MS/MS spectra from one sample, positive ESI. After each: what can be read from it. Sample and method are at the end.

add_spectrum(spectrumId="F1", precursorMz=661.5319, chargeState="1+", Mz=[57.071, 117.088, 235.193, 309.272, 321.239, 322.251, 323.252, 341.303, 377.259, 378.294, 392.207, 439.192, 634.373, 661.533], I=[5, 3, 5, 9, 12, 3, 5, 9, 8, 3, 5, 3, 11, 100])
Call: Tentative composition C39H74NaO6+. This scan alone may not settle the call. tR 3.6 min.

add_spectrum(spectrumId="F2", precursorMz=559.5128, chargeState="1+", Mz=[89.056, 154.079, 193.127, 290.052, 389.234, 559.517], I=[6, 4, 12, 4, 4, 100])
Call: Tentative composition C34H68N2NaO2+. This ion alone may not settle the call. tR 3.7 min.

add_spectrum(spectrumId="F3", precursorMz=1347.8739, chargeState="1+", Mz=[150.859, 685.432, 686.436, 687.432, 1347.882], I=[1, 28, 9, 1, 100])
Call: The ion is C84H126NaO8P2+. This ion alone may not settle the call. tR 3.8 min.

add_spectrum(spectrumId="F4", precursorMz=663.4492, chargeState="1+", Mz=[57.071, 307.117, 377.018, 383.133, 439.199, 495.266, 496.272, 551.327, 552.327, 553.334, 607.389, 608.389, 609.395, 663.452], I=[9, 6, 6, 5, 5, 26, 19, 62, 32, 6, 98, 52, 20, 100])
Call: Mass differences fit C4H8 to 607.389. Likely Tris(2,4-di-tert-butylphenyl)phosphate, CC(C)(C)c1ccc(OP(=O)(Oc2ccc(C(C)(C)C)cc2C(C)(C)C)Oc2ccc(C(C)(C)C)cc2C(C)(C)C)c(C(C)(C)C)c1 (C42H63O4P, [M+H]+). Estimated probability 0.87. tR 3.8 min.
Candidates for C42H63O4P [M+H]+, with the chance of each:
Tris(2,4-di-tert-butylphenyl)phosphate, CC(C)(C)c1ccc(OP(=O)(Oc2ccc(C(C)(C)C)cc2C(C)(C)C)Oc2ccc(C(C)(C)C)cc2C(C)(C)C)c(C(C)(C)C)c1: 0.87
none of these: 0.13

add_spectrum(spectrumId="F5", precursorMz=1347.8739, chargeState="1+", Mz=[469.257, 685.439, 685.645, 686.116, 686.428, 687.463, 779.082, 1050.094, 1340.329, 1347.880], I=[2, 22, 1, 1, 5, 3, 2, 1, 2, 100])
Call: The ion is C84H126NaO8P2+. This ion alone may not settle the call. tR 3.8 min.

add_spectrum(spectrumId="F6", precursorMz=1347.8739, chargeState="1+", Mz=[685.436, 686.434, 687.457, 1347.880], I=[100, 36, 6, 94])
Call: The ion is C84H126NaO8P2+. This ion alone may not settle the call. Some main peaks are unassigned, so the spectrum may be mixed. tR 3.8 min.

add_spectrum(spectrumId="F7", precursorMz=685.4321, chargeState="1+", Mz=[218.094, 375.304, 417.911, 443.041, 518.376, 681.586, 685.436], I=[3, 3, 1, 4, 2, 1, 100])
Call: The ion is C42H63NaO4P+. This ion alone may not settle the call. tR 3.8 min.

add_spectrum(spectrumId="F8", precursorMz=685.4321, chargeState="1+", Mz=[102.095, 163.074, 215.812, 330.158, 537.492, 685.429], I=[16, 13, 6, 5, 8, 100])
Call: The ion is C42H63NaO4P+. This ion alone may not settle the call. tR 3.8 min.

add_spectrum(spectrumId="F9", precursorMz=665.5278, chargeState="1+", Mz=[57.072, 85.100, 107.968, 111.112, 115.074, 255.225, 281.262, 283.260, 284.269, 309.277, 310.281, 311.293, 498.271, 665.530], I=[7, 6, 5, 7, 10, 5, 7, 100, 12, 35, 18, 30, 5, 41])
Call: By mass alone: 85.100 C6H13+. Ranked ion formulas (unconfirmed): C38H74NaO7+ 0.12. tR 3.9 min.

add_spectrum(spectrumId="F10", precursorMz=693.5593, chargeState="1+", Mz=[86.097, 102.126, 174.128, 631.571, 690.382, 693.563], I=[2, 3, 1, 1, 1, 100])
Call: By mass alone: 102.126 C6H16N+, 86.097 C5H12N+. tR 4.0 min.

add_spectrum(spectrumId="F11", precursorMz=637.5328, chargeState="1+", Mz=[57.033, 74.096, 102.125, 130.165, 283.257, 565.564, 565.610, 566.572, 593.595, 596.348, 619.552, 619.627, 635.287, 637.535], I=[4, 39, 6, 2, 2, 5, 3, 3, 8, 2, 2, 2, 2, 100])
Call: By mass alone: 74.096 C4H12N+, 57.033 C3H5O+. tR 4.0 min.

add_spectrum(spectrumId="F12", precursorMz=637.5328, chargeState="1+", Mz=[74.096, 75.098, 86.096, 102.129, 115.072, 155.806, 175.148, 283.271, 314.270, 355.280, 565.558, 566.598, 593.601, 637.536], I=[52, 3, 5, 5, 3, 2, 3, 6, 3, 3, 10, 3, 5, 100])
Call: By mass alone: 86.096 C5H12N+, 74.096 C4H12N+. tR 4.0 min.

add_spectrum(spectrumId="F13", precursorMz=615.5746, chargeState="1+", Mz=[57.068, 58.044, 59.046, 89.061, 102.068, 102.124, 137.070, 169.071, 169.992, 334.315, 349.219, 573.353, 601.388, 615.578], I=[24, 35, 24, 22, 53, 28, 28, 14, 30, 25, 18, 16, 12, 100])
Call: By mass alone: 57.068 C4H9+. tR 4.0 min.

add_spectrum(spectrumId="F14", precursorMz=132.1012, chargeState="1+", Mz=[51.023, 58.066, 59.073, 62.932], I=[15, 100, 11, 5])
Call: Peaks explained: 58.066 C3H8N+, 51.023 C4H3+. C6H14NO2+; most likely C6H13NO2 as [M+H]+. No structure assigned. Estimated probability 0.71. tR 4.0 min.
Candidates, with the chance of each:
Alanine betaine, CC(C(=O)[O-])[N+](C)(C)C as [M+H]+: 0.15
(2-methoxy-2-oxoethyl)-trimethylazanium, COC(=O)C[N+](C)(C)C as [M]+: 0.06
Beta-alanine betaine, C[N+](C)(C)CCC(=O)[O-] as [M+H]+: 0.05
(3-hydroxy-2-oxopropyl)-trimethylazanium, C[N+](C)(C)CC(=O)CO as [M]+: 0.03
none of these: 0.71

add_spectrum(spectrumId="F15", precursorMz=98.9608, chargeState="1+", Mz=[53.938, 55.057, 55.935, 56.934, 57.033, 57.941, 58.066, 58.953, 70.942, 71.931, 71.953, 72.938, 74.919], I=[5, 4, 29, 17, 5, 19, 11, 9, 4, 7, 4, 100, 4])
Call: Reads as inorganic or metal-containing ion. Estimated probability 0.80. tR 4.1 min.

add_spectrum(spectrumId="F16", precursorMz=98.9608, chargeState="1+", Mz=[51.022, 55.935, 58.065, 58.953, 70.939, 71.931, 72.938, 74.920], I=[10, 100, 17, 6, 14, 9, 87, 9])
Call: Reads as inorganic or metal-containing ion. Estimated probability 0.80. tR 4.1 min.

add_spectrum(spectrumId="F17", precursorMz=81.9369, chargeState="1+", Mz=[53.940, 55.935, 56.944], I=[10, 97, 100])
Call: Reads as inorganic or metal-containing ion. Estimated probability 0.80. tR 4.1 min.

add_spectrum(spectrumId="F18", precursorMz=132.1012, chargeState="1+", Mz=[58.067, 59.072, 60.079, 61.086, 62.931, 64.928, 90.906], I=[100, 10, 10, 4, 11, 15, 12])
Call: The ion is C6H14NO2+. This scan alone may not settle the call. Some main peaks are unassigned, so the spectrum may be mixed. tR 4.1 min.

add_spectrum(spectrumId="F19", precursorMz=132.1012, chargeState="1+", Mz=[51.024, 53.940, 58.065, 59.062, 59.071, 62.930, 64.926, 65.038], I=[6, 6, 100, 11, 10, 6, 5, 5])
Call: C6H14NO2+; most likely C6H13NO2 as [M+H]+. No structure assigned. Class: Carboxylic acids and derivatives. Estimated probability 0.70. tR 4.1 min.

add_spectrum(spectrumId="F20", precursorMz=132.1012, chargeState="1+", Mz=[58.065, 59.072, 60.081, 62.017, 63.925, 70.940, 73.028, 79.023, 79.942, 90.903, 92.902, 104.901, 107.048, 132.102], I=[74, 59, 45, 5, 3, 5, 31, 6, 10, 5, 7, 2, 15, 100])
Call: Mass differences fit C3H9N to 73.028. Tentatively Beta-alanine betaine, C[N+](C)(C)CCC(=O)[O-] or a related isomer (C6H13NO2, [M+H]+). Estimated probability 0.52. tR 4.2 min.
Candidates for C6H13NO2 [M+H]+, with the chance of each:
Beta-alanine betaine, C[N+](C)(C)CCC(=O)[O-]: 0.44
none of these: 0.56

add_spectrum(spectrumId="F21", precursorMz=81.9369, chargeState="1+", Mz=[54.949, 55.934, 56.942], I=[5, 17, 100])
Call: Reads as inorganic or metal-containing ion. Estimated probability 0.80. tR 4.2 min.

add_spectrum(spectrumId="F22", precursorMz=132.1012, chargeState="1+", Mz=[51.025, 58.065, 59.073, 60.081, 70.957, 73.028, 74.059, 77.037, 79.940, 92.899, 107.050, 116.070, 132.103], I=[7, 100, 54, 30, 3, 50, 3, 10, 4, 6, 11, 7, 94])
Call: Mass differences fit C3H9N to 73.028. By mass alone: 116.070 C5H10NO2+, 73.028 C3H5O2+, 60.081 C3H10N+, 58.065 C3H8N+. Ranked ion formulas (unconfirmed): C6H14NO2+ 0.39. tR 4.2 min.

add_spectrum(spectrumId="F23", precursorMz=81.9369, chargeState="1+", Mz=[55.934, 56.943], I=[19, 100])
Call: Reads as inorganic or metal-containing ion. Estimated probability 0.80. tR 4.3 min.

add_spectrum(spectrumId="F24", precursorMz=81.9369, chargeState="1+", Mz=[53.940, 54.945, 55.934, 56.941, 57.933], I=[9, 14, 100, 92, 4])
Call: Reads as inorganic or metal-containing ion. Estimated probability 0.80. tR 4.3 min.

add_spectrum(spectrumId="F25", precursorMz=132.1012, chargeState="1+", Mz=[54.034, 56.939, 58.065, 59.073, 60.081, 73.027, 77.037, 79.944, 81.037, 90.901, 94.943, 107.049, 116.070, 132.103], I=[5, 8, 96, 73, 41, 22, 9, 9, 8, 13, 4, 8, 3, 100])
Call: Mass differences fit C3H9N to 73.027. Tentatively Beta-alanine betaine, C[N+](C)(C)CCC(=O)[O-] or a related isomer (C6H13NO2, [M+H]+). Estimated probability 0.52. tR 4.3 min.
Candidates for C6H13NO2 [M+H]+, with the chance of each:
Beta-alanine betaine, C[N+](C)(C)CCC(=O)[O-]: 0.44
none of these: 0.56

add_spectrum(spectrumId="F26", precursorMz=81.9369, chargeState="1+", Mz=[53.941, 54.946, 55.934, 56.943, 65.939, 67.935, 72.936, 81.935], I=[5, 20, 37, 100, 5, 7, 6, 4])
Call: Reads as inorganic or metal-containing ion. Estimated probability 0.80. tR 4.4 min.

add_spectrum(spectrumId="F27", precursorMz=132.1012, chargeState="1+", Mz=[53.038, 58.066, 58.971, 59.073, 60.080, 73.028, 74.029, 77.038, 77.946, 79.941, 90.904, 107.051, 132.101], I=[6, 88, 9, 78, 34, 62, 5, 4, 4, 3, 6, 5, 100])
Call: Mass differences fit C3H9N to 73.028. Main product ions: 73.028 C3H5O2+, 60.080 C3H10N+, 58.066 C3H8N+. Tentatively Beta-alanine betaine, C[N+](C)(C)CCC(=O)[O-] or a related isomer (C6H13NO2, [M+H]+). Estimated probability 0.52. tR 4.4 min.
Candidates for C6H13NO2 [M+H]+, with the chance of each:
Beta-alanine betaine, C[N+](C)(C)CCC(=O)[O-]: 0.45
none of these: 0.55

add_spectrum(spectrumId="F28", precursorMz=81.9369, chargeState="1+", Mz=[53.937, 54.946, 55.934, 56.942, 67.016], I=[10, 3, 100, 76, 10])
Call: Reads as inorganic or metal-containing ion. Estimated probability 0.80. tR 4.4 min.

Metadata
Organism: Antarctic bacteria
MS platform: Agilent QTOF
Study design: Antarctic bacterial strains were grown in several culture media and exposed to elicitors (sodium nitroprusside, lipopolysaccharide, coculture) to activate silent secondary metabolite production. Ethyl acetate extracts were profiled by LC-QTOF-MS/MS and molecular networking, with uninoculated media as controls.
Treatment: sodium nitroprusside (SNP)
Data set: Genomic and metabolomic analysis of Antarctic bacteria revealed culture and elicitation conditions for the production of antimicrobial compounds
